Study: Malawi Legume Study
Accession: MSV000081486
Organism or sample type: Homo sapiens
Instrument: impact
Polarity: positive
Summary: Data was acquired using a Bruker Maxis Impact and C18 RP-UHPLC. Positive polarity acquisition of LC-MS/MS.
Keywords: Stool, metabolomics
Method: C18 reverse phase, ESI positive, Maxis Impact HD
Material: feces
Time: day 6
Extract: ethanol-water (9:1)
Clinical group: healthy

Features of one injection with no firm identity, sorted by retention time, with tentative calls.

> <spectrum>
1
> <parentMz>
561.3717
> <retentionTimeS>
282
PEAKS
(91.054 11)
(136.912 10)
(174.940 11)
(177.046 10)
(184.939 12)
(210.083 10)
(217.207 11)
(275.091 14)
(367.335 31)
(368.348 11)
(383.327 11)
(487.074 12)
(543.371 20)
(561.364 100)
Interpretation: By mass alone: 91.054 C7H7+. Commonly read as 91.054 (benzyl or tropylium), though other structures fit. Formula: undetermined. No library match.

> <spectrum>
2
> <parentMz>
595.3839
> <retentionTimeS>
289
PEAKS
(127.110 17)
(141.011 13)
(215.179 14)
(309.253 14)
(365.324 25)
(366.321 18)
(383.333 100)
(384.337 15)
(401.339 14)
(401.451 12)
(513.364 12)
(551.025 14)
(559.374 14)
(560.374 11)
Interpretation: Composition C33H55O9+; not identified further.

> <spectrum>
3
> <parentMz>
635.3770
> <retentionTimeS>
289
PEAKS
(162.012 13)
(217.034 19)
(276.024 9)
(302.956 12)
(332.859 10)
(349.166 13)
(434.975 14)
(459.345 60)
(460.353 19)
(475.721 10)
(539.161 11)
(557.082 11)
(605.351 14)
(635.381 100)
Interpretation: Tentative composition C33H56NaO10+.

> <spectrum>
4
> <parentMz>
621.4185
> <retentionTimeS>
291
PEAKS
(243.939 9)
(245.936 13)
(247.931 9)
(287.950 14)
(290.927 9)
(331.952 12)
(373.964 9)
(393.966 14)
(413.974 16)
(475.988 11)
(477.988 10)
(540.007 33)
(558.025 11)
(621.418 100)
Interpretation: Composition C30H62NaO11+; not identified further. Another ion of the same compound would help confirm this. Much of the strong signal is not assigned to this ion.

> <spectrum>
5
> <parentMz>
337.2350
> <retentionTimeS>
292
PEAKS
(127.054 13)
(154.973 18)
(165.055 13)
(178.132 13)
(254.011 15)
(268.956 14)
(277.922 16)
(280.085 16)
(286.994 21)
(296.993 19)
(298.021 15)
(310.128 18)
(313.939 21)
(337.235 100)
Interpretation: Tentative composition C20H33O4+. This scan alone may not settle the call.

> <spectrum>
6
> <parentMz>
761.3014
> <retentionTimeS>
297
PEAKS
(238.125 11)
(240.126 10)
(241.134 25) "C15H17N2O+"
(299.137 66)
(356.849 15)
(357.001 17)
(397.194 10)
(461.146 12)
(475.170 100)
(476.179 14)
(496.023 17)
(677.061 10)
(713.058 11)
(759.297 12)
Interpretation: Tentative composition C39H45N4O12+.
Candidates for C39H44N4O12 [M+H]+, with the chance of each: Bilirubin glucuronide, C=CC1=C(C)C(=Cc2[nH]c(Cc3[nH]c(C=C4NC(=O)C(C)=C4C=C)c(C)c3CCC(=O)O)c(CCC(=O)OC3OC(C(=O)O)C(O)C(O)C3O)c2C)NC1=O: 0.30; mono(glucosyluronic acid)bilirubin, C=CC1=C(C)C(=Cc2[nH]c(Cc3[nH]c(C=C4NC(=O)C(C)=C4C=C)c(C)c3CCC(=O)OC3OC(C(=O)O)C(O)C(O)C3O)c(CCC(=O)O)c2C)NC1=O: 0.05; C=CC1=C(C)C(=CC2=NC(Cc3[nH]c(C=C4NC(=O)C(C)=C4C=C)c(C)c3CCC(=O)OC3OC(C(=O)O)C(O)C(O)C3O)C(CCC(=O)O)=C2C)NC1=O: 0.04; something else: 0.61

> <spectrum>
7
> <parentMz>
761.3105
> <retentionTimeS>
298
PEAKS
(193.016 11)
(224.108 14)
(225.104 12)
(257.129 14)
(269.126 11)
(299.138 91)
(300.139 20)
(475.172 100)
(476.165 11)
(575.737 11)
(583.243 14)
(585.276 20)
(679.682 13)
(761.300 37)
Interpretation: Mass differences fit C6H8O6 to 585.276. Formula: undetermined. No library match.

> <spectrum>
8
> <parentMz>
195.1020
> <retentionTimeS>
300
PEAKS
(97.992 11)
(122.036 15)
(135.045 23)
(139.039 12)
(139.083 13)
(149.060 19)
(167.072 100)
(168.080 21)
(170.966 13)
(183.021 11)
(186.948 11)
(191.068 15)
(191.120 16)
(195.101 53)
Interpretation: Likely formula C11H14O3 ([M+H]+, ion C11H15O3+).

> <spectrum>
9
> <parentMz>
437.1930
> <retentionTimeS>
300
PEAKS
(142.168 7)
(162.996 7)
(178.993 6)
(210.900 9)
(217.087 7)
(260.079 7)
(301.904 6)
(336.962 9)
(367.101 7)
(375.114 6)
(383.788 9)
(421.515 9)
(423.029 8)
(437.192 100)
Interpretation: Tentative composition C24H30NaO6+. Another ion of the same compound would help confirm this.

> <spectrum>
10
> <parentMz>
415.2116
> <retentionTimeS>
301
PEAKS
(83.045 7)
(107.086 9) "C8H11+"
(119.086 100) "C9H11+"
(135.082 9) "C9H11O+"
(188.029 8)
(261.073 8)
(300.180 7)
(326.074 8)
(330.921 8)
(339.276 8)
(369.039 8)
(369.845 9)
(395.468 8)
(415.212 12) "C24H31O6+ precursor"
Interpretation: Likely formula C24H30O6 ([M+H]+, ion C24H31O6+).

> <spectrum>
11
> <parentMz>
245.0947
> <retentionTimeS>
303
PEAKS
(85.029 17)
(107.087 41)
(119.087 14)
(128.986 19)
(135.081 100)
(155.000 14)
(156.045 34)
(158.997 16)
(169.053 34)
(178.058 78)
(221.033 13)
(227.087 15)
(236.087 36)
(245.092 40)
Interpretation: By mass alone: 119.087 C9H11+, 107.087 C8H11+, 85.029 C4H5O2+. Formula: undetermined. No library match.

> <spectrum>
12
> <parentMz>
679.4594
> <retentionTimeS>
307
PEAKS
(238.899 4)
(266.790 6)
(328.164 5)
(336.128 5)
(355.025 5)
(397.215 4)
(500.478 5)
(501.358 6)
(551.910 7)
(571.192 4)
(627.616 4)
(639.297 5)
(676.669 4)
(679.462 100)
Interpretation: Tentative composition C33H68NaO12+. Another ion of the same compound would help confirm this.

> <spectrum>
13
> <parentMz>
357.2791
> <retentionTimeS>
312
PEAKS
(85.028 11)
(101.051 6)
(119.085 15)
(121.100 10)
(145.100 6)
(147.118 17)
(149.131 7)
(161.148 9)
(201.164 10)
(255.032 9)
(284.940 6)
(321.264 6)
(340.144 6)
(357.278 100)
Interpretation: Tentative composition C24H37O2+.

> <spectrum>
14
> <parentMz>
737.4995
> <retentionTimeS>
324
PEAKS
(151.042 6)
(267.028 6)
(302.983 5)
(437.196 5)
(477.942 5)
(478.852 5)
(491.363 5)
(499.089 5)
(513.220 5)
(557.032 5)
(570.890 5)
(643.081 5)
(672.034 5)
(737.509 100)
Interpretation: Tentative composition C36H74NaO13+. Another ion of the same compound would help confirm this.

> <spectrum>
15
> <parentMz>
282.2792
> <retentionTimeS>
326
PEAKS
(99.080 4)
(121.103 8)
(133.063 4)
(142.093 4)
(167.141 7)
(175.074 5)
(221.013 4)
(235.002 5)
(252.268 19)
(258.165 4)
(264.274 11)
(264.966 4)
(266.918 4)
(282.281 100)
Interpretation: Tentative composition C18H36NO+.

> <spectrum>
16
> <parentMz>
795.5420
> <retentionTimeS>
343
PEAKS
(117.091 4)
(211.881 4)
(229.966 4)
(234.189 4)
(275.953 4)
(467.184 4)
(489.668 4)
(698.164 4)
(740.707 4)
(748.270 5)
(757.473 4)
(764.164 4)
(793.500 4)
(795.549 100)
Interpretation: Tentative composition C39H80NaO14+. Another ion of the same compound would help confirm this.

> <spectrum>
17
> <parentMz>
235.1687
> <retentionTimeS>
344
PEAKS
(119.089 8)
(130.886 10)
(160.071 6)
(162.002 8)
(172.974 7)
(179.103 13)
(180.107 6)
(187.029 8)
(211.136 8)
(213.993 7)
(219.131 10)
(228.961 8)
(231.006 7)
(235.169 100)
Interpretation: Tentative composition C15H23O2+. This scan alone may not settle the call.

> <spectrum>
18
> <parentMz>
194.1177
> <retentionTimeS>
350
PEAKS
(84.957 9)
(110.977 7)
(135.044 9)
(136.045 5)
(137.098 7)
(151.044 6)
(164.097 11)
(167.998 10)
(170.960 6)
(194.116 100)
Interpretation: Tentative composition C11H16NO2+.

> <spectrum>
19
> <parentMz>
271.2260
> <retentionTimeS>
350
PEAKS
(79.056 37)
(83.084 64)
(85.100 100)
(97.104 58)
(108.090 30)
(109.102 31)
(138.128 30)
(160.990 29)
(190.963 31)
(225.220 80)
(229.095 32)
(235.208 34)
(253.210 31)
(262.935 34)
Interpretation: Mass differences fit CH2O2 to 225.220. By mass alone: 109.102 C8H13+, 85.100 C6H13+. Formula: undetermined. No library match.

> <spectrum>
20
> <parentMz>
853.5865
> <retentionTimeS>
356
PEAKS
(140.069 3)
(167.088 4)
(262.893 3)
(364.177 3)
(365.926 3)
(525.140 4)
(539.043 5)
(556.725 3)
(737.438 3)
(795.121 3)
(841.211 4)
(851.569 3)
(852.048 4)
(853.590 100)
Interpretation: Composition C42H86NaO15+; not identified further. Another ion of the same compound would help confirm this.

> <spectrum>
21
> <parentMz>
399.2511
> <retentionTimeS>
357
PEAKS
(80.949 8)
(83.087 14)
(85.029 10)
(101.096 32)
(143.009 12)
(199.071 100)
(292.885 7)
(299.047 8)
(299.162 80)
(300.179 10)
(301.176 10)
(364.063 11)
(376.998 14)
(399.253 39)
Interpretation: Tentative composition C18H40O7P+.

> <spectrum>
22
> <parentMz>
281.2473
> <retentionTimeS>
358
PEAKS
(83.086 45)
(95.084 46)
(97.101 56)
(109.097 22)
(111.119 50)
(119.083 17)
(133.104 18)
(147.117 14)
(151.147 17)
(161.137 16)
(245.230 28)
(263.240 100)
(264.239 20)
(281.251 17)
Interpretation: Composition C18H33O2+; not identified further. This scan alone may not settle the call.

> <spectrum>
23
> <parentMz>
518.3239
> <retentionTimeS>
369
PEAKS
(104.107 40) "C5H14NO+"
(146.983 14) "C4H4O4P+"
(199.116 8)
(233.076 6)
(349.073 7)
(459.131 8)
(459.250 78) "C21H41NaO7P+ (C3H9N lost)"
(478.346 8)
(495.127 8)
(497.247 10)
(504.167 7)
(515.321 25)
(516.327 27)
(518.324 100) "C24H50NNaO7P+ precursor"
Interpretation: Probably LPC 16:0, C24H50NO7P, as [M+Na]+.

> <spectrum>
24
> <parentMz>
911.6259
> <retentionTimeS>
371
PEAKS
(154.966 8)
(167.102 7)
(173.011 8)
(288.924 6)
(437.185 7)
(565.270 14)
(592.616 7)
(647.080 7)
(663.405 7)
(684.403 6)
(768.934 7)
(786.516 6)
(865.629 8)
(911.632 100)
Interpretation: Composition C45H92NaO16+; not identified further. Another ion of the same compound would help confirm this.

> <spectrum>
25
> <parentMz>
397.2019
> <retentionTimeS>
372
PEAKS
(85.026 12)
(88.042 9)
(119.086 100) "C9H11+"
(135.035 10)
(135.084 13)
(149.093 8)
(157.097 9)
(197.013 9)
(207.102 31) "C12H15O3+"
(263.126 43)
(277.337 10)
(330.990 10)
(341.937 8)
(357.225 9)
Interpretation: Tentative composition C24H29O5+.

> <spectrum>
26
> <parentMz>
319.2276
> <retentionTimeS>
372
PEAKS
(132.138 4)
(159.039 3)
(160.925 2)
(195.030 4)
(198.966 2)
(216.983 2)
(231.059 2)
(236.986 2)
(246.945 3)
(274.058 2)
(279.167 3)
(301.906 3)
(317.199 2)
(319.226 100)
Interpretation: Tentative composition C20H31O3+. This scan alone may not settle the call.

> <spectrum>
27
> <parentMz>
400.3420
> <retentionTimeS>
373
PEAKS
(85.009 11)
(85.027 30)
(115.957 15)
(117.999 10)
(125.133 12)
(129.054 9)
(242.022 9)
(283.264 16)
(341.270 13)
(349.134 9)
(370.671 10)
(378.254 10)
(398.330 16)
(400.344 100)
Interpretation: Composition C23H46NO4+; not identified further.

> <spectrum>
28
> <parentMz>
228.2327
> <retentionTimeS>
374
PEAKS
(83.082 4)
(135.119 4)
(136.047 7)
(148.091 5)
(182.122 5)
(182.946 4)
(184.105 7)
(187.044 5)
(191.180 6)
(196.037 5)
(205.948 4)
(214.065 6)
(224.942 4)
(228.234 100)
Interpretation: Tentative composition C14H30NO+. This scan alone may not settle the call.

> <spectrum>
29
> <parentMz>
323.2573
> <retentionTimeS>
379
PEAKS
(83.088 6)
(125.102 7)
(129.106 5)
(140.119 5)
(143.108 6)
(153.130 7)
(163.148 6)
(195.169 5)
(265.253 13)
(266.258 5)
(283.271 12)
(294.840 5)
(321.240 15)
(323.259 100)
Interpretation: Tentative composition C20H35O3+.
